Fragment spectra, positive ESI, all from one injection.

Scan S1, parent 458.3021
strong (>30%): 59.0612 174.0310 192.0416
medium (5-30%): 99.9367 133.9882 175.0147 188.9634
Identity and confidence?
Tentative formulas, best first: C26H40N3O4+ (77% of fragment height). Eluted at 144 s. CE 30.

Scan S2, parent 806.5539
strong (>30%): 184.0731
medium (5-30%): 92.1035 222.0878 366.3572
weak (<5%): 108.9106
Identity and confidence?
Tentative composition C42H81NO11P+. Eluted at 164 s. CE 30.
Peak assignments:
  m/z 184.0731 C5H15NO4P+

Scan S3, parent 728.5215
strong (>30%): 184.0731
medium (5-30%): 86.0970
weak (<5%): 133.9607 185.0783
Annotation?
Likely formula C40H74NO8P ([M+H]+, ion C40H75NO8P+). Eluted at 166 s. CE 30.
Peak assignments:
  m/z 184.0731 C5H15NO4P+
  m/z 86.0970 C5H12N+

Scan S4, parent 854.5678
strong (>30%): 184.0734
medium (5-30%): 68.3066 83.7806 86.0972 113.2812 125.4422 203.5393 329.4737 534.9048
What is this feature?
Likely the lipid PC 42:9;O (C50H82NO9P, [M+H-H2O]+). Eluted at 169 s. CE 30.
Peak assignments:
  m/z 184.0734 C5H15NO4P+
  m/z 86.0972 C5H12N+

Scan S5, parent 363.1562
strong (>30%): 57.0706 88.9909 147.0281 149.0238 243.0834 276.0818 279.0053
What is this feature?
Tentative composition C21H24NaO4+. Much of the strong signal is not assigned to this ion. The spectrum may be mixed. Eluted at 261 s. CE 30.

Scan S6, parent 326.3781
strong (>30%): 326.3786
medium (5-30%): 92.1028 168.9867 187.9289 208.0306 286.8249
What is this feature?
Tentative composition C22H48N+. Much of the strong signal is not assigned to this ion. Eluted at 287 s. CE 30.

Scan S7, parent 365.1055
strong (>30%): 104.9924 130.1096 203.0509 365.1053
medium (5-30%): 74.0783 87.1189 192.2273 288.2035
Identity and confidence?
Tentative composition C12H22NaO11+. Much of the strong signal is not assigned to this ion. Eluted at 290 s. CE 30.

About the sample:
Source: Homo sapiens
Mass spectrometer: Thermo Q Exactive Orbitrap
Material: cultured CD34+-derived reticulocytes
Extract: MeOH:MeCN:H2O (5:3:2)
Method: lipidomics, positive mode
Dataset: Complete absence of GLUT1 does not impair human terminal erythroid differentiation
